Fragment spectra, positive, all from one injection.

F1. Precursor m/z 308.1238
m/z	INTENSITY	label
109.101	187	C8H13+
130.065	631	C9H8N+
152.057	156
155.107	276	C9H15O2+
159.092	370	C10H11N2+
173.117	410
176.090	96
184.076	113	C12H10NO+
185.071	130	C11H9N2O+
188.071	358	C11H10NO2+
189.112	123
201.102	114	C12H13N2O+
223.133	892
227.082	447	C13H11N2O2+
237.149	142
245.092	999	C13H13N2O3+
273.087	263	C14H13N2O4+
291.098	280	C14H15N2O5+
ID: Ion formula probably C14H18N3O5+. Confidence 0.89. Eluted at 383 s.

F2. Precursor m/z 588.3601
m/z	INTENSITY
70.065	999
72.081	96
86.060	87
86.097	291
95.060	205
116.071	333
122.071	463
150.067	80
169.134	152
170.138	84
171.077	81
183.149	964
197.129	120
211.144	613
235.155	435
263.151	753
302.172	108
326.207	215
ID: Low-mass fragments fit 171.077 C7H11N2O3+, 169.134 C9H17N2O+, 122.071 C6H8N3+, 116.071 C5H10NO2+, 95.060 C5H7N2+, 86.097 C5H12N+, 86.060 C4H8NO+, 72.081 C4H10N+, 70.065 C4H8N+. Tentative formulas, best first: C27H50N5O9+ (94% of fragment height). Eluted at 304 s.

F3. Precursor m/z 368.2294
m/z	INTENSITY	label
70.065	116	C4H8N+
72.081	136	C4H10N+
86.060	162	C4H8NO+
110.071	999	C5H8N3+
120.081	233	C8H10N+
156.077	95	C6H10N3O2+
164.118	134	C9H14N3+
166.061	586	C7H8N3O2+
177.102	69	C10H13N2O+
209.140	183	C10H17N4O+
220.108	371	C11H14N3O2+
223.155	100	C11H19N4O+
237.135	852	C11H17N4O2+
251.150	176	C12H19N4O2+
255.145	68	C11H19N4O3+
266.130	90
269.161	456	C12H21N4O3+
368.230	220	precursor
ID: [M+H]+ of C17H29N5O4; a weak lead is CC(C)CC(NC(=O)C(Cc1cnc[nH]1)NC(=O)C(N)C(C)C)C(=O)O or something close to it. Confidence 0.52. Eluted at 106 s.
Ranked candidates for C17H29N5O4 [M+H]+: CCC(C)C(NC(=O)C(Cc1cnc[nH]1)NC(=O)C(N)C(C)C)C(=O)O, p=12%; CC(C)CC(NC(=O)C(Cc1cnc[nH]1)NC(=O)C(N)C(C)C)C(=O)O, p=12%; none of these, p=76%

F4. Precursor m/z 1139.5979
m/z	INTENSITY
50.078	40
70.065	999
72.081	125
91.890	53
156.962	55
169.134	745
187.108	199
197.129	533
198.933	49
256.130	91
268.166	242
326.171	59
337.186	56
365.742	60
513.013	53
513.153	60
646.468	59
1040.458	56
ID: Low-mass fragments fit 169.134 C9H17N2O+, 72.081 C4H10N+, 70.065 C4H8N+. Eluted at 284 s.

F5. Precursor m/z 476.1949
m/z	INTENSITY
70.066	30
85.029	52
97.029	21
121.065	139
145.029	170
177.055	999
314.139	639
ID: Tentative formulas, best first: C23H31N3O6P+ (100% of fragment height). The first would be C23H30N3O6P as [M+H]+. If C23H31N3O6P+: assigned ions: 177.055 C10H9O3+, 145.029 C9H5O2+, 121.065 C8H9O+, 85.029 C4H5O2+. Eluted at 383 s.

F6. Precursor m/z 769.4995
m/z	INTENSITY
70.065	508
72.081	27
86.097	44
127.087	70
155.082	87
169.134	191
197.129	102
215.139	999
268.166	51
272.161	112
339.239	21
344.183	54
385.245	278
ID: Low-mass fragments fit 169.134 C9H17N2O+, 155.082 C7H11N2O2+, 127.087 C6H11N2O+, 70.065 C4H8N+. Eluted at 250 s.

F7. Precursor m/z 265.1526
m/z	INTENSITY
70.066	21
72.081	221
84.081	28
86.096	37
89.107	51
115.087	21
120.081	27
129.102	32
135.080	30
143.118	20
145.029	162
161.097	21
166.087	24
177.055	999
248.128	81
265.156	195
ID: Ion formula probably C12H22N2NaO3+. This ion alone may not settle the call. Much of the strong signal is not assigned to this ion. Eluted at 180 s.

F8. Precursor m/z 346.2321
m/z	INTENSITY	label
69.070	23
70.066	51	C4H8N+
72.081	46	C4H10N+
83.049	22
85.029	20
86.097	999	C5H12N+
120.066	24
152.057	36
199.181	465	C11H23N2O+
201.124	21
207.103	36
215.139	62	C10H19N2O3+
227.176	171	C12H23N2O2+
233.149	49	C10H21N2O4+
328.224	43	C16H30N3O4+
ID: [M+H]+ of C16H31N3O5; a weak lead is Leu-Leu-Thr, CC(C)CC(N)C(=O)NC(CC(C)C)C(=O)NC(C(=O)O)C(C)O or something close to it. Likely class: Polypeptides. Confidence 0.50. Eluted at 149 s.

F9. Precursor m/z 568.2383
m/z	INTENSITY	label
70.065	56
71.049	27
79.054	27
86.097	33
93.070	37
105.070	31
107.086	38
121.065	97	C8H9O+
121.101	38
131.086	475	C10H11+
145.101	109	C11H13+
149.096	191	C10H13O+
153.054	30
163.039	373	C9H7O3+
163.112	77	C11H15O+
191.107	219	C12H15O2+
209.118	999	C12H17O3+
325.093	37
ID: [M+NH4]+ of C27H34O12; a weak lead is O=C(O)CC1CCC(=O)C1CC=CCCOC1OC(COC(=O)C=Cc2ccc(O)c(O)c2)C(O)C(O)C1O or something close to it. Confidence 0.52. Eluted at 400 s.
Ranked candidates for C27H34O12 [M+NH4]+: O=C(O)CC1CCC(=O)C1CC=CCCOC1OC(COC(=O)C=Cc2ccc(O)c(O)c2)C(O)C(O)C1O, p=18%; CC(C=CCC1C(=O)CCC1CC(=O)O)OC1OC(COC(=O)C=Cc2ccc(O)c(O)c2)C(O)C(O)C1O (in silico), p=3%; none of these, p=79%

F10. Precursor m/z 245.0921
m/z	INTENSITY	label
70.065	133	C4H8N+
97.065	24
98.060	25
101.071	46
120.081	94	C8H10N+
132.081	94	C9H10N+
141.102	47
159.092	560	C10H11N2+
160.076	42	C10H10NO+
169.134	122
170.060	24
184.076	131	C12H10NO+
185.071	212	C11H9N2O+
197.129	999
200.071	51	C12H10NO2+
201.102	102	C12H13N2O+
227.082	317	C13H11N2O2+
245.092	188	precursor
ID: Ion formula probably C13H13N2O3+. Confidence 0.74. Eluted at 384 s.

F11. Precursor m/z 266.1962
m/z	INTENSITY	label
55.055	31
67.055	31
69.070	154	C5H9+
79.055	29
81.070	142	C6H9+
83.049	23
93.070	107	C7H9+
95.086	69	C7H11+
97.065	65	C6H9O+
97.101	72	C7H13+
111.117	55	C8H15+
121.101	240	C9H13+
139.112	633	C9H15O+
157.123	219	C9H17O2+
231.159	999	C12H23O4+
ID: Tentatively the lipid MG 9:0;O (C12H24O5, [M+NH4]+). Confidence 0.64. Eluted at 396 s.

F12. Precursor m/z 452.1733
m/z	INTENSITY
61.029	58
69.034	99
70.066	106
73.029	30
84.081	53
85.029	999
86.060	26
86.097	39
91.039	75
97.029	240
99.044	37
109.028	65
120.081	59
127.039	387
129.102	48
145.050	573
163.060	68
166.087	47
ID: Low-mass fragments fit 163.060 C6H11O5+, 145.050 C6H9O4+, 127.039 C6H7O3+, 120.081 C8H10N+, 109.028 C6H5O2+, 97.029 C5H5O2+, 91.039 C3H7O3+, 85.029 C4H5O2+, 84.081 C5H10N+, 70.066 C4H8N+, 69.034 C4H5O+, 61.029 C2H5O2+. Tentative formulas, best first: C22H30NO7S+ (94% of fragment height). Eluted at 91 s.

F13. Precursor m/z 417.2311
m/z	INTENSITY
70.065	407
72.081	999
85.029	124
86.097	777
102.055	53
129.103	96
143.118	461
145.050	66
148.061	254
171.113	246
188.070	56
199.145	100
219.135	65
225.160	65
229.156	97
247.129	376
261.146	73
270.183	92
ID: Low-mass fragments fit 171.113 C8H15N2O2+, 148.061 C5H10NO4+, 143.118 C7H15N2O+, 129.103 C6H13N2O+, 102.055 C4H8NO2+, 86.097 C5H12N+, 85.029 C4H5O2+, 72.081 C4H10N+, 70.065 C4H8N+. Eluted at 153 s.

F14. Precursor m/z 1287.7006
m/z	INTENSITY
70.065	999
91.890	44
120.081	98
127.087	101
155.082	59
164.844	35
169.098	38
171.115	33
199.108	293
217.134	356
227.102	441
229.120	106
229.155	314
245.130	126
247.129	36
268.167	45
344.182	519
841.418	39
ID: Low-mass fragments fit 155.082 C7H11N2O2+, 127.087 C6H11N2O+, 120.081 C8H10N+, 70.065 C4H8N+. Eluted at 367 s.

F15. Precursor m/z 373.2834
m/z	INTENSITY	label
70.066	126	C4H8N+
72.081	160	C4H10N+
84.081	554	C5H10N+
86.097	376	C5H12N+
101.107	48	C5H13N2+
116.071	35
129.102	999	C6H13N2O+
130.050	116	C5H8NO3+
147.076	207	C5H11N2O3+
171.149	60	C9H19N2O+
175.107	37
197.165	128	C11H21N2O+
199.144	35
199.180	68	C11H23N2O+
224.176	36
242.186	87	C12H24N3O2+
245.186	46	C12H25N2O3+
373.282	185	precursor
ID: Ion C18H37N4O4+, likely [M+H]+ of C18H36N4O4; structure open. Confidence 0.96. Eluted at 109 s.
Ranked candidates for C18H36N4O4 [M+H]+: Lys-Leu-Leu, CC(C)CC(NC(=O)C(CC(C)C)NC(=O)C(N)CCCCN)C(=O)O, p=8%; Lys-Leu-Ile, CCC(C)C(NC(=O)C(CC(C)C)NC(=O)C(N)CCCCN)C(=O)O, p=4%; Lys-Ile-Leu, CCC(C)C(NC(=O)C(N)CCCCN)C(=O)NC(CC(C)C)C(=O)O, p=4%; Lys-Ile-Ile, CCC(C)C(NC(=O)C(NC(=O)C(N)CCCCN)C(C)CC)C(=O)O, p=4%; none of these, p=80%

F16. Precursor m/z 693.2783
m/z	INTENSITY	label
70.065	42	C4H8N+
86.097	27
166.087	36
172.039	47	C10H6NO2+
204.066	310	C11H10NO3+
255.113	27
256.097	23
259.108	292	C14H15N2O3+
273.124	37
301.118	778	C16H17N2O4+
319.129	999	C16H19N2O5+
325.119	52	C18H17N2O4+
337.140	161	C16H21N2O6+
357.145	20
ID: Ion formula probably C35H41N4O11+. Confidence 0.74. Eluted at 413 s.

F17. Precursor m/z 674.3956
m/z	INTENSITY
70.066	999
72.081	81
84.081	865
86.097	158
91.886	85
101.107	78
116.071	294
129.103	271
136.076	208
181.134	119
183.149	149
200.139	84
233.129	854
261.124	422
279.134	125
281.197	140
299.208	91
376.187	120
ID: Low-mass fragments fit 136.076 C8H10NO+, 129.103 C6H13N2O+, 116.071 C5H10NO2+, 101.107 C5H13N2+, 86.097 C5H12N+, 84.081 C5H10N+, 72.081 C4H10N+, 70.066 C4H8N+. Eluted at 222 s.

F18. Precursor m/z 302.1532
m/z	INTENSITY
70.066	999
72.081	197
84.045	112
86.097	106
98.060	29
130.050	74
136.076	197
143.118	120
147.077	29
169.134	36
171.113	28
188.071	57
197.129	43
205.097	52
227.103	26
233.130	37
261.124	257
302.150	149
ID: Low-mass fragments fit 143.118 C7H15N2O+, 136.076 C8H10NO+, 130.050 C5H8NO3+, 86.097 C5H12N+, 84.045 C4H6NO+, 72.081 C4H10N+, 70.066 C4H8N+. Tentative formulas, best first: C13H24N3O3S+ (79% of fragment height). Eluted at 229 s.

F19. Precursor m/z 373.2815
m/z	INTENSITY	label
70.066	59	C4H8N+
72.081	30
84.081	159	C5H10N+
86.097	187	C5H12N+
116.071	33
129.102	999	C6H13N2O+
147.113	37
197.164	33
242.186	134	C12H24N3O2+
243.170	34
260.197	131	C12H26N3O3+
373.281	117	precursor
ID: [M+H]+ of C18H36N4O4; a weak lead is Lys-Ile-Leu, CCC(C)C(NC(=O)C(N)CCCCN)C(=O)NC(CC(C)C)C(=O)O or something close to it. Likely class: Polypeptides. Confidence 0.52. Eluted at 166 s.

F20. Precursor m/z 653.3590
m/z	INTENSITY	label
70.065	999	C4H8N+
84.045	43	C4H6NO+
86.097	212	C5H12N+
101.071	54	C4H9N2O+
115.087	269	C5H11N2O+
138.128	32
173.129	72	C8H17N2O2+
198.124	105	C9H16N3O2+
200.140	50	C9H18N3O2+
226.083	36
226.119	556	C10H16N3O3+
228.135	40
243.109	53	C9H15N4O4+
297.156	31
323.136	45
340.162	295
425.252	46
453.248	55
ID: Ion C29H49N8O9+, likely [M+H]+ of C29H48N8O9; structure open. Confidence 0.89. Eluted at 359 s.

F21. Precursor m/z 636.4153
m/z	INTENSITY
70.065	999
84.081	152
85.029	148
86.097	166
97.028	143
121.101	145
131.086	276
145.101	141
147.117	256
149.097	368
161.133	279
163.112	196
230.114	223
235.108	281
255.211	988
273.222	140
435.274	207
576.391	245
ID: Low-mass fragments fit 163.112 C11H15O+, 161.133 C12H17+, 149.097 C10H13O+, 147.117 C11H15+, 145.101 C11H13+, 131.086 C10H11+, 121.101 C9H13+, 97.028 C5H5O2+, 86.097 C5H12N+, 85.029 C4H5O2+, 84.081 C5H10N+, 70.065 C4H8N+. Eluted at 421 s.

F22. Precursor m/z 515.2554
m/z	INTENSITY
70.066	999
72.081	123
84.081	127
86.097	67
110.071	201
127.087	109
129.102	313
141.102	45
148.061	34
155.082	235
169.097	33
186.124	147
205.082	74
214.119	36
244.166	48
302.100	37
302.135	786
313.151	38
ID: Low-mass fragments fit 155.082 C7H11N2O2+, 129.102 C6H13N2O+, 127.087 C6H11N2O+, 110.071 C5H8N3+, 86.097 C5H12N+, 84.081 C5H10N+, 72.081 C4H10N+, 70.066 C4H8N+. Eluted at 101 s.

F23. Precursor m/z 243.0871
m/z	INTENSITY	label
67.055	18	C5H7+
86.097	11
91.055	10	C7H7+
93.070	12
95.085	10
107.086	10
109.101	12
133.101	19
144.081	33	C10H10N+
170.097	16
172.087	131	C10H10N3+
174.103	12
198.065	11	C11H8N3O+
200.082	26	C11H10N3O+
214.159	35
216.077	116	C11H10N3O2+
226.159	189
243.088	999	precursor
ID: Ion formula probably C12H11N4O2+. A better scan would help confirm this. Confidence 0.88. Eluted at 414 s.

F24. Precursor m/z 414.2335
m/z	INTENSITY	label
57.034	89	C3H5O+
61.029	103	C2H5O2+
69.034	214	C4H5O+
70.066	67
73.029	588	C3H5O2+
85.029	999	C4H5O2+
86.097	66
97.029	598	C5H5O2+
99.044	57	C5H7O2+
109.029	97	C6H5O2+
115.039	321	C5H7O3+
127.039	458	C6H7O3+
133.050	286	C5H9O4+
145.050	699	C6H9O4+
163.060	115	C6H11O5+
223.061	55	C11H11O5+
241.071	64
259.082	73
ID: [M+NH4]+ of C17H32O10; a weak lead is hexyl 6-O-pentopyranosylhexopyranoside, CCCCCCOC1OC(COC2OCC(O)C(O)C2O)C(O)C(O)C1O or something close to it. Confidence 0.62. Eluted at 357 s.
Ranked candidates for C17H32O10 [M+NH4]+: hexyl 6-O-pentopyranosylhexopyranoside, CCCCCCOC1OC(COC2OCC(O)C(O)C2O)C(O)C(O)C1O, p=62%; 1-Hexanol arabinosylglucoside, CCCCCCOC1OC(COC2OC(CO)C(O)C2O)C(O)C(O)C1O, p=3%; none of these, p=35%

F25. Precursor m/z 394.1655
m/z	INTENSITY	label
69.070	105	C5H9+
70.066	43	C4H8N+
84.045	85	C4H6NO+
93.070	31
116.016	230	C4H6NOS+
120.081	38
127.058	52	C7H11S+
129.102	37
130.050	98	C5H8NO3+
144.011	270	C5H6NO2S+
145.068	271	C7H13OS+
162.022	999	C5H8NO3S+
179.049	39
230.085	49	C10H16NO3S+
248.095	576	C10H18NO4S+
265.122	177	C10H21N2O4S+
319.133	107	C13H23N2O5S+
394.166	47	precursor
ID: [M+H]+ of C15H27N3O7S; a weak lead is NC(CCC(=O)NC(CSCCCCCO)C(=O)NCC(=O)O)C(=O)O or something close to it. Confidence 0.52. Eluted at 129 s.
Ranked candidates for C15H27N3O7S [M+H]+: NC(CCC(=O)NC(CSCCCCCO)C(=O)NCC(=O)O)C(=O)O, p=16%; CC(C)(CCO)SCC(NC(=O)CCC(N)C(=O)O)C(=O)NCC(=O)O, p=8%; CCCC(O)CSCC(NC(=O)CCC(N)C(=O)O)C(=O)NCC(=O)O, p=4%; none of these, p=72%

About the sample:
Source given for the study: 818|Bacteroides thetaiotaomicron
Mass spectrometer: Q Exactive
Study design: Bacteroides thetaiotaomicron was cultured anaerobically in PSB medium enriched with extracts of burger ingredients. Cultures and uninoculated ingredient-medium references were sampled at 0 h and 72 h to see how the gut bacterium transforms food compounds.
Medium: PSB
Treatment: Tomato extract
Method: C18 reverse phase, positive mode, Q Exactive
Time: 72 h
Extract: C18 SPE, methanol-water (1:1)
Dataset: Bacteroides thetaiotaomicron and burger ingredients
